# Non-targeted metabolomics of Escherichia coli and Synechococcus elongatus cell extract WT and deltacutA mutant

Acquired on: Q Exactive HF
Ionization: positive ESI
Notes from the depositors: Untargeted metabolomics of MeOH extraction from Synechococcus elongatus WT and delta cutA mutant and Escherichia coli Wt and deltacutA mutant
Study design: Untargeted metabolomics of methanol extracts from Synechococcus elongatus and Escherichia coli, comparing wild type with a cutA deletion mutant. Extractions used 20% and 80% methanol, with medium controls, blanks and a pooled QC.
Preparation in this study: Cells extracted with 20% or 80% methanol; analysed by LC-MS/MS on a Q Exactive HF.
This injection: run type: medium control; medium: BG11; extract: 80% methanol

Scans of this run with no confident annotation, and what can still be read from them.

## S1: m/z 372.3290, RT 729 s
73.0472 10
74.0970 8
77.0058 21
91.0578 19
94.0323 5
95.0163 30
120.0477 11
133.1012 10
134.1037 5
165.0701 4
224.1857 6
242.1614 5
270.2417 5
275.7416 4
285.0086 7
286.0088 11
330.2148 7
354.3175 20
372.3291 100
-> Small ions: 133.1012 C10H13+, 74.0970 C4H12N+.

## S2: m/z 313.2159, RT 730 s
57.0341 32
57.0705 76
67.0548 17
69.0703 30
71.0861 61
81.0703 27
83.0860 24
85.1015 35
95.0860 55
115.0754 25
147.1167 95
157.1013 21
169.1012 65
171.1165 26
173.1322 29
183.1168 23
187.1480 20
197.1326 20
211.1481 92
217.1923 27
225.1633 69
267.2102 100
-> Composition C21H29O2+; not identified further. Class: Prenol lipids. Estimated probability 1.00.
Peak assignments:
211.1481 C16H19+
197.1326 C15H17+
187.1480 C14H19+
183.1168 C14H15+
173.1322 C13H17+
171.1165 C13H15+
169.1012 C13H13+
157.1013 C12H13+
147.1167 C11H15+
115.0754 C6H11O2+
95.0860 C7H11+
85.1015 C6H13+
83.0860 C6H11+
81.0703 C6H9+
71.0861 C5H11+
69.0703 C5H9+
67.0548 C5H7+
57.0705 C4H9+
57.0341 C3H5O+

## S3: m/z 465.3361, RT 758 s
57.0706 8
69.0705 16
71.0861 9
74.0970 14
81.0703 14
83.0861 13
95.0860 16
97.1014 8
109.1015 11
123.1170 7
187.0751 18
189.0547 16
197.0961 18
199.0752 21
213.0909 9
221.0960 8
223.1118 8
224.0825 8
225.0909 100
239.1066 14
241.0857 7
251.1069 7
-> Ion formula probably C31H45O3+. Estimated probability 0.89.
Ranked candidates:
CC(C)=CCCC(C)CCCC(C)CCCC(C)=CCC12OC1(C)C(=O)c1ccccc1C2=O as [M+H]+ (in silico), p=10%
CC(=CC(O)C12OC1(C)C(=O)c1ccccc1C2=O)CCCC(C)CCCC(C)CCCC(C)C as [M+H-H2O]+, p=3%
none of these, p=87%
Peak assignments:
251.1069 C17H15O2+
241.0857 C15H13O3+
239.1066 C16H15O2+
225.0909 C15H13O2+
223.1118 C16H15O+
221.0960 C16H13O+
213.0909 C14H13O2+
199.0752 C13H11O2+
197.0961 C14H13O+
189.0547 C11H9O3+
187.0751 C12H11O2+
123.1170 C9H15+
109.1015 C8H13+
97.1014 C7H13+
95.0860 C7H11+
83.0861 C6H11+
81.0703 C6H9+
71.0861 C5H11+
69.0705 C5H9+
57.0706 C4H9+

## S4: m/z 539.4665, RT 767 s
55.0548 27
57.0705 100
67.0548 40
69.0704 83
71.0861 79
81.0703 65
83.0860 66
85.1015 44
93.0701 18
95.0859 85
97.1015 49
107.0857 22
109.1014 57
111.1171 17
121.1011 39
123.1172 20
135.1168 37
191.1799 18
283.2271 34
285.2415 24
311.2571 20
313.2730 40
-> C33H63O5+; most likely C33H62O5 as [M+H]+. No structure assigned. Estimated probability 0.92.
Peak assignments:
283.2271 C17H31O3+
191.1799 C14H23+
135.1168 C10H15+
123.1172 C9H15+
121.1011 C9H13+
111.1171 C8H15+
109.1014 C8H13+
107.0857 C8H11+
97.1015 C7H13+
95.0859 C7H11+
93.0701 C7H9+
85.1015 C6H13+
83.0860 C6H11+
81.0703 C6H9+
71.0861 C5H11+
69.0704 C5H9+
67.0548 C5H7+
57.0705 C4H9+
55.0548 C4H7+

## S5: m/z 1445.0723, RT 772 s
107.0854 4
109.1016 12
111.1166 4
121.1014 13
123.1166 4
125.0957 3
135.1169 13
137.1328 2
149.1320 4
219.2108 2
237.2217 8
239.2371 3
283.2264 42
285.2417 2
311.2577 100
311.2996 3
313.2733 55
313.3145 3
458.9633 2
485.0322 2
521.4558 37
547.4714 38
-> Small ions: 135.1169 C10H15+, 121.1014 C9H13+, 109.1016 C8H13+.

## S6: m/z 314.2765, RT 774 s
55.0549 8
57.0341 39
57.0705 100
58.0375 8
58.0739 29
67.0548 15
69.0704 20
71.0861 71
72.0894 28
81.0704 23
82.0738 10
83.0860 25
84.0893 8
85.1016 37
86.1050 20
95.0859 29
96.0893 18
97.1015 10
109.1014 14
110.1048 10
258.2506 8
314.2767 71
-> Tentatively the lipid MG 16:0 (C19H38O4, [M+H-H2O]+). What was isolated is the M+1 isotope of that ion. Estimated probability 0.63.

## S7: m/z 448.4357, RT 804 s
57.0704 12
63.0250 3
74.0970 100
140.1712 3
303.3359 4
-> Small ions: 74.0970 C4H12N+, 57.0704 C4H9+.

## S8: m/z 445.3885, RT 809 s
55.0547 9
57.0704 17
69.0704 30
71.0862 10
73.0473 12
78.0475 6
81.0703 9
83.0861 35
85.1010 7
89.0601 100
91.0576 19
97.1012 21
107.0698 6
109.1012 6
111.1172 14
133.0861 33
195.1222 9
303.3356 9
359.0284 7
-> Tentatively 2-[2-[2-(2-octadec-9-enoxyethoxy)ethoxy]ethoxy]ethanol, CCCCCCCCC=CCCCCCCCCOCCOCCOCCOCCO or a related isomer (C26H52O5, [M+H]+). Estimated probability 0.57.
Ranked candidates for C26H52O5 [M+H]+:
2-[2-[2-(2-octadec-9-enoxyethoxy)ethoxy]ethoxy]ethanol, CCCCCCCCC=CCCCCCCCCOCCOCCOCCOCCO, p=57%
none of these, p=43%
Peak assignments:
111.1172 C8H15+
109.1012 C8H13+
107.0698 C4H11O3+
97.1012 C7H13+
85.1010 C6H13+
83.0861 C6H11+
81.0703 C6H9+
71.0862 C5H11+
69.0704 C5H9+
57.0704 C4H9+
55.0547 C4H7+

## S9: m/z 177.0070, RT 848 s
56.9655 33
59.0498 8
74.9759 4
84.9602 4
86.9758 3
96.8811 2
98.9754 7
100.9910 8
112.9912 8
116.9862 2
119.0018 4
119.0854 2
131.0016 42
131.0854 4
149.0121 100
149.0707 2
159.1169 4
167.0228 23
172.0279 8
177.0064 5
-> Likely calcium adduct ion: CaC4H9O5+. Estimated probability 0.97.

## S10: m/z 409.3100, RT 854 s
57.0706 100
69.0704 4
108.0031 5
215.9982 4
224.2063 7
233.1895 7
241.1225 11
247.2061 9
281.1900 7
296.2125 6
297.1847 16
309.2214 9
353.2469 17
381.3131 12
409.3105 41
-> C28H41O2+; most likely C28H40O2 as [M+H]+. No structure assigned. Estimated probability 0.80.
Ranked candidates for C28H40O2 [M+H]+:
CC(C)(C)C1=CC(=C2C=C(C(C)(C)C)C(=O)C(C(C)(C)C)=C2)C=C(C(C)(C)C)C1=O, p=48%
CC(C)(C)C1=CC(=C2C=C(C(C)(C)C)C=C(C(C)(C)C)C2=O)C(=O)C(C(C)(C)C)=C1, p=8%
CC(C)(C)C1=CC(=O)C=C(C(C)(C)C)C1=C1C(C(C)(C)C)=CC(=O)C=C1C(C)(C)C, p=5%
CC(C)(C)C1=CC(=C2C=C(C(C)(C)C)C(=O)C(C(C)(C)C)=C2)C(=O)C(C(C)(C)C)=C1, p=5%
CC(C)CC1=CC(=C2C=C(C(C)(C)C)C(=O)C(C(C)(C)C)=C2)C=C(CC(C)C)C1=O, p=4%
none of these, p=30%
Peak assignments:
409.3105 C28H41O2+ (precursor)
309.2214 C22H29O+
281.1900 C20H25O+
247.2061 C17H27O+
241.1225 C16H17O2+
69.0704 C5H9+
57.0706 C4H9+

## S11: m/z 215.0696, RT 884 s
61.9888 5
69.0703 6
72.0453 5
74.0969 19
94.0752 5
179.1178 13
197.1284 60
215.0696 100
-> Small ions: 74.0969 C4H12N+, 69.0703 C5H9+.

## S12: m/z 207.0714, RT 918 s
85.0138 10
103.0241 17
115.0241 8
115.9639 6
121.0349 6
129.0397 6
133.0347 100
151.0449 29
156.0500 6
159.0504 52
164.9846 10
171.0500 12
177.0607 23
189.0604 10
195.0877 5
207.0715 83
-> Mass differences fit CH2O to 177.0607, 2 H2O to 171.0500.

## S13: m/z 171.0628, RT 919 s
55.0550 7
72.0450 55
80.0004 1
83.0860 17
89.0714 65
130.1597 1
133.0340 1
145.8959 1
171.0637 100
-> Ion formula probably C6H12NaO4+.

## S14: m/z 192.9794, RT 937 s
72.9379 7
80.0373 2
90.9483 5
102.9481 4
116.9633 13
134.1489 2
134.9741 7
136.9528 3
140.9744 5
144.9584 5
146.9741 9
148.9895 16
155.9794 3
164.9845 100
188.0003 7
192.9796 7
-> Likely inorganic or metal-containing ion. Estimated probability 0.80.

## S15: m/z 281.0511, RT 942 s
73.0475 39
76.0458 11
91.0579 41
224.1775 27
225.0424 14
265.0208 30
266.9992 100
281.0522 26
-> Likely siloxane background ion. Estimated probability 0.95.

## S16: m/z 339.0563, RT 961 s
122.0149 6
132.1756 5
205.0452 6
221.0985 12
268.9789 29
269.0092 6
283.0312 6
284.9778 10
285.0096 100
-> Likely siloxane background ion. Estimated probability 0.95.

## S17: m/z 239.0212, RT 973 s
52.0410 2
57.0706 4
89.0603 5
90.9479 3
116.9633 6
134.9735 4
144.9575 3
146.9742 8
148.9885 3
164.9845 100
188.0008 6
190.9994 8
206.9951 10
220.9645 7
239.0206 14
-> Likely iron adduct ion: FeC6H15O6+. Estimated probability 0.93.

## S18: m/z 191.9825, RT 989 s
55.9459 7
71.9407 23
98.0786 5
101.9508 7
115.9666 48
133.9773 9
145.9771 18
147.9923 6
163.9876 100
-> Likely inorganic or metal-containing ion. Estimated probability 0.80.

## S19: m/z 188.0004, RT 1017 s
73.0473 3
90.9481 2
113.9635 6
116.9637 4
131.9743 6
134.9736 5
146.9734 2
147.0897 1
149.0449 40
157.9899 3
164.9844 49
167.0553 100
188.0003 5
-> Likely inorganic or metal-containing ion. Estimated probability 0.80.

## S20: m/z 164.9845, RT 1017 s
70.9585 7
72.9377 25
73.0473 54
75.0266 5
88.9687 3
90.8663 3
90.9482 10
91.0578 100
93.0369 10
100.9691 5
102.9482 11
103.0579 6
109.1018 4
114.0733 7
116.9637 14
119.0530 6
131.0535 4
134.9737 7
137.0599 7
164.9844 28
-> Likely inorganic or metal-containing ion. Estimated probability 0.80.

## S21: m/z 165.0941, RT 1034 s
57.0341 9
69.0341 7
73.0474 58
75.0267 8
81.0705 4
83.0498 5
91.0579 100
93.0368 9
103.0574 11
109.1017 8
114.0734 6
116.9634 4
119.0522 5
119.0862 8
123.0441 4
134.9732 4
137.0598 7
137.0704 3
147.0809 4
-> Not annotated.

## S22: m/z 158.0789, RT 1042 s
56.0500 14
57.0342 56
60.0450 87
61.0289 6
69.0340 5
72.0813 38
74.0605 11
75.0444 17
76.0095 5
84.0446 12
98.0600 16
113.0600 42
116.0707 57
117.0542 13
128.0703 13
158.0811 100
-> Small ions: 116.0707 C5H10NO2+, 84.0446 C4H6NO+, 75.0444 C3H7O2+, 74.0605 C3H8NO+, 72.0813 C4H10N+, 61.0289 C2H5O2+, 60.0450 C2H6NO+.
